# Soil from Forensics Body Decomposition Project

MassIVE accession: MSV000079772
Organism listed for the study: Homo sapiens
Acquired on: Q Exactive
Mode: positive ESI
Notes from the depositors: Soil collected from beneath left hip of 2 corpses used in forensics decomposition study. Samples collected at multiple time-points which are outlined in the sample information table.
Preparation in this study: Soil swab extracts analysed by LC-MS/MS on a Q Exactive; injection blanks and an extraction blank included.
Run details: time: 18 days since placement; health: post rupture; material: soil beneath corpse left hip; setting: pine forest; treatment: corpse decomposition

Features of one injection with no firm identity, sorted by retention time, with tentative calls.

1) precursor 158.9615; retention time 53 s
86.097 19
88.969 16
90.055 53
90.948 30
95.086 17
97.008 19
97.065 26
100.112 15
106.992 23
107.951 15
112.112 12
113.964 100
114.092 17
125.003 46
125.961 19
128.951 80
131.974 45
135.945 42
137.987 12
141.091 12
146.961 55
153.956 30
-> Likely inorganic or metal-containing ion.

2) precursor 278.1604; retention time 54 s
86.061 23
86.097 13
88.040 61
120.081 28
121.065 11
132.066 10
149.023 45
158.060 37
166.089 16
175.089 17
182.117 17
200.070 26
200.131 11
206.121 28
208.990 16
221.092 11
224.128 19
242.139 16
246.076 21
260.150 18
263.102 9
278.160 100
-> Losses from the precursor: H2O to 260.150, 2 H2O to 242.139. Fragments with one fitting formula: 132.066 C5H10NO3+, 88.040 C3H6NO2+, 86.097 C5H12N+, 86.061 C4H8NO+. Formula: undetermined. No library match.

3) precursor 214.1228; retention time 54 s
81.070 2
84.081 3
86.097 10
91.055 3
93.070 5 C7H9+
94.066 53 C6H8N+
95.069 4
121.065 100 C8H9O+ loss of C6H7N
122.068 10
137.060 3
151.075 5
155.070 6
168.065 3
168.138 7
172.109 8
179.070 3
197.081 3
198.148 4
198.185 6
214.122 42 precursor
-> Ion C14H16NO+, likely [M+H]+ of C14H15NO; structure open.

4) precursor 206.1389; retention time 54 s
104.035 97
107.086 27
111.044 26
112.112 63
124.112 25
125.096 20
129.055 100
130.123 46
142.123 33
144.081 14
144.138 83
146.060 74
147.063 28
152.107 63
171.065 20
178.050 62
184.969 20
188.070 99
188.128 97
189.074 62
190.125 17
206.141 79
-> Losses from the precursor: H2O to 188.128, 3 H2O to 152.107, CH2O2 + H2O to 142.123. Fragments with one fitting formula: 130.123 C7H16NO+, 112.112 C7H14N+, 104.035 C3H6NO3+. Formula: undetermined. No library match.

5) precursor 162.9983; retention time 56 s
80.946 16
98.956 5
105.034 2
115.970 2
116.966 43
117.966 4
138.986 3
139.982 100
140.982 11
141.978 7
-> Likely inorganic or metal-containing ion.

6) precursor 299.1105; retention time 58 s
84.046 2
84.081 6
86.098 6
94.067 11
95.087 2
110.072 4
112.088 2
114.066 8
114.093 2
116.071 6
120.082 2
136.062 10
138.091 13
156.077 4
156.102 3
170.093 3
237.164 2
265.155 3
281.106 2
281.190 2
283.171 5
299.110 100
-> Fragments with one fitting formula: 170.093 C7H12N3O2+, 156.077 C6H10N3O2+, 136.062 C5H6N5+, 116.071 C5H10NO2+, 114.066 C4H8N3O+, 110.072 C5H8N3+, 84.081 C5H10N+. Formula: undetermined. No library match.

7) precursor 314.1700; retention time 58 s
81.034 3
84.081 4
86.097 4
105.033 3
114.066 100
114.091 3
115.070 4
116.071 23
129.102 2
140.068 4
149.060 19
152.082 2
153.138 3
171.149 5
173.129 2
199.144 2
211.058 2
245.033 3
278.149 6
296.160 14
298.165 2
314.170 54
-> Losses from the precursor: H2O to 296.160. Ranked ion formulas (unconfirmed): C14H24N3O5+ 0.74. If right, neutral C14H23N3O5, [M+H]+. If C14H24N3O5+: assigned ions: 296.160 C14H22N3O4+, 278.149 C14H20N3O3+, 171.149 C9H19N2O+, 149.060 C9H9O2+, 114.066 C4H8N3O+, 86.097 C5H12N+. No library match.

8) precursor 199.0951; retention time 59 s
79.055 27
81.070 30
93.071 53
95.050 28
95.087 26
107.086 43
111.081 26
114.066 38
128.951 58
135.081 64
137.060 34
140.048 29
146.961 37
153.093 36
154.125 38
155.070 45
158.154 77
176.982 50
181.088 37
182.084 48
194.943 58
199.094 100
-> Fragments with one fitting formula: 135.081 C9H11O+, 114.066 C4H8N3O+, 111.081 C7H11O+, 107.086 C8H11+, 95.050 C6H7O+, 81.070 C6H9+, 79.055 C6H7+. Formula: undetermined. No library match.

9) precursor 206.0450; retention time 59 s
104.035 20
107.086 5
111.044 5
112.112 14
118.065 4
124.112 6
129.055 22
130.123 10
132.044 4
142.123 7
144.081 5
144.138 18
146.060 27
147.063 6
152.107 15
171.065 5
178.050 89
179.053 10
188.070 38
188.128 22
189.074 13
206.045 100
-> Ion C10H8NO4+, likely [M+H]+ of C10H7NO4; structure open.

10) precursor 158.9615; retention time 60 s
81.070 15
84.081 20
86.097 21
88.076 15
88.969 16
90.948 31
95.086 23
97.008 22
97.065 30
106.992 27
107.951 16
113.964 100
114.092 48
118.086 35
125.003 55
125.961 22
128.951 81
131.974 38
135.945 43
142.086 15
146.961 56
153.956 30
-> Likely inorganic or metal-containing ion.

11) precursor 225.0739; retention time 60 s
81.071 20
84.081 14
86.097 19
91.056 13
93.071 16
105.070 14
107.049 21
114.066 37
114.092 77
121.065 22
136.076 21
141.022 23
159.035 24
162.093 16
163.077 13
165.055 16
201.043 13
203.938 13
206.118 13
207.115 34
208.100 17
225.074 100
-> Fragments with one fitting formula: 114.066 C4H8N3O+, 81.071 C6H9+. Formula: undetermined. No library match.

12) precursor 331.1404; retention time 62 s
84.081 5 C5H10N+
86.061 5 C4H8NO+
86.097 16 C5H12N+
91.055 3
95.061 3
102.055 4
110.072 84 C5H8N3+
111.075 6
116.071 5 C5H10NO2+
128.071 5 C6H10NO2+
129.102 14 C6H13N2O+
149.060 8 C9H9O2+
156.077 100 C6H10N3O2+
157.061 4 C6H9N2O3+
157.080 6
157.097 3
173.092 4
175.108 6
195.088 4 C8H11N4O2+
213.097 6
313.129 4
331.138 37 precursor
-> Tentatively O=C(Cc1ccccc1)NCC(=O)NC(Cc1cnc[nH]1)C(=O)O or a related isomer (C16H18N4O4, [M+H]+).
Possible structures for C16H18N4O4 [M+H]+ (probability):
- O=C(Cc1ccccc1)NCC(=O)NC(Cc1cnc[nH]1)C(=O)O 19%
- O=C(CCNC(=O)c1ccccc1)NC(Cc1cnc[nH]1)C(=O)O 4%
- not listed 77%

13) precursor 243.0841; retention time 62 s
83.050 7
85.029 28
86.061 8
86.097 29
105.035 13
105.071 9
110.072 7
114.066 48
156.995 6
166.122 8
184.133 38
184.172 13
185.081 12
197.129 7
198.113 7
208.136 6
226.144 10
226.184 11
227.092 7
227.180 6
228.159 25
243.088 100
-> Fragments with one fitting formula: 114.066 C4H8N3O+, 110.072 C5H8N3+, 86.061 C4H8NO+, 85.029 C4H5O2+, 83.050 C5H7O+. Formula: undetermined. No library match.

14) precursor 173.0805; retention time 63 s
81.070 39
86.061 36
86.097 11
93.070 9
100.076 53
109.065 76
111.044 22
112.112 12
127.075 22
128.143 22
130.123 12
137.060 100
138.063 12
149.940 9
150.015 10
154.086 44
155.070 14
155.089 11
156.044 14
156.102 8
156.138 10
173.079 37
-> Losses from the precursor: H2O to 155.070, 2 H2O to 137.060, CH2O2 to 127.075, CH2O2 + H2O to 109.065. Fragments with one fitting formula: 127.075 C7H11O2+, 111.044 C6H7O2+, 109.065 C7H9O+, 100.076 C5H10NO+, 93.070 C7H9+, 81.070 C6H9+. Formula: undetermined. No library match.

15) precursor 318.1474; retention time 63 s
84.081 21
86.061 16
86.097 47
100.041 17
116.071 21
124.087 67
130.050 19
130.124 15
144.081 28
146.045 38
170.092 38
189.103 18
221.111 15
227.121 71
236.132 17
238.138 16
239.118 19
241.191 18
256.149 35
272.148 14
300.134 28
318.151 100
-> Ranked ion formulas (unconfirmed): C13H24N3O4S+ 0.51. If right, neutral C13H23N3O4S, [M+H]+. If C13H24N3O4S+: fragment formulas: 256.149 C12H22N3OS+, 238.138 C12H20N3S+, 236.132 C10H22NO3S+, 227.121 C11H19N2OS+, 221.111 C12H17N2S+, 189.103 C11H13N2O+, 170.092 C7H12N3O2+, 146.045 C5H8NO4+, 144.081 C10H10N+, 130.050 C5H8NO3+, 124.087 C6H10N3+, 116.071 C5H10NO2+, 86.097 C5H12N+, 84.081 C5H10N+. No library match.

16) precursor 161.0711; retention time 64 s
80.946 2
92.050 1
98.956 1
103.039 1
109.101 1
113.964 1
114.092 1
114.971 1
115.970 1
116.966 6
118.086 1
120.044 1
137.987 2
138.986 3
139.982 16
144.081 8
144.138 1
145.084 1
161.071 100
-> Formula: undetermined. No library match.

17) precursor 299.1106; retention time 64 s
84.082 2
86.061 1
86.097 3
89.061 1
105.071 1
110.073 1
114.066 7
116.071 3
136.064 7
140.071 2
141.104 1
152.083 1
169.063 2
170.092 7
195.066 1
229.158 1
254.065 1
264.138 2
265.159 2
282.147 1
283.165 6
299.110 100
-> Fragments with one fitting formula: 170.092 C7H12N3O2+, 140.071 C7H10NO2+, 116.071 C5H10NO2+, 114.066 C4H8N3O+, 86.097 C5H12N+. Formula: undetermined. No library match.

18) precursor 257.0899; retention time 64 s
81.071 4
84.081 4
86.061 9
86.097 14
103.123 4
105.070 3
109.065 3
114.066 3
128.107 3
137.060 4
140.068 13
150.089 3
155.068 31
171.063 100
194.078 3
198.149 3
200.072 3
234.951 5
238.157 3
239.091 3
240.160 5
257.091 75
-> Fragments with one fitting formula: 86.097 C5H12N+, 86.061 C4H8NO+. Formula: undetermined. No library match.

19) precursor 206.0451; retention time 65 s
104.035 3
111.044 6
112.112 2
129.055 28
130.058 2
132.044 4 C8H6NO+ loss of C2H2O3
135.044 2
144.081 2
144.138 3
146.060 12
147.064 2
152.107 2
171.065 5
178.050 85 C9H8NO3+ loss of CO
179.053 10
184.969 3
188.070 15
188.128 3
189.075 8
190.122 4
206.045 100 precursor
-> [M+H]+ of C10H7NO4, probably xanthurenic acid, O=C(O)c1cc(O)c2cccc(O)c2n1. Likely class: Quinolines and derivatives.
Possible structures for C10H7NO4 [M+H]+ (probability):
- xanthurenic acid, O=C(O)c1cc(O)c2cccc(O)c2n1 72%
- not listed 28%

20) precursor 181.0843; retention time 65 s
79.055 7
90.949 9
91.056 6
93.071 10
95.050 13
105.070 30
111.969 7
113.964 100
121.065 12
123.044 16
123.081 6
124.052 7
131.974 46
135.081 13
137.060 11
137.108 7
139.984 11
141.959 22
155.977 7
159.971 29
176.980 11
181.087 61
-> Fragments with one fitting formula: 135.081 C9H11O+, 123.081 C8H11O+, 123.044 C7H7O2+, 121.065 C8H9O+, 105.070 C8H9+. Formula: undetermined. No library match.

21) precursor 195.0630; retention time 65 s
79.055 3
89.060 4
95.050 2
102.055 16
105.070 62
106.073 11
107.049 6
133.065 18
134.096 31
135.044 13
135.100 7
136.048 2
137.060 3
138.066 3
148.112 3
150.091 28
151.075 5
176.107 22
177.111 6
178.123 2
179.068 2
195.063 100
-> Ion formula probably C8H12NaO4+. A better scan would help confirm this.

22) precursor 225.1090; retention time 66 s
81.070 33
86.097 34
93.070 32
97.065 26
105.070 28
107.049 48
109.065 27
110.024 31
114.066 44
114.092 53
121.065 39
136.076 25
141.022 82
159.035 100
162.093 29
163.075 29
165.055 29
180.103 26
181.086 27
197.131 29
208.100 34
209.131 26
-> Fragments with one fitting formula: 114.066 C4H8N3O+, 97.065 C6H9O+, 81.070 C6H9+. Formula: undetermined. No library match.
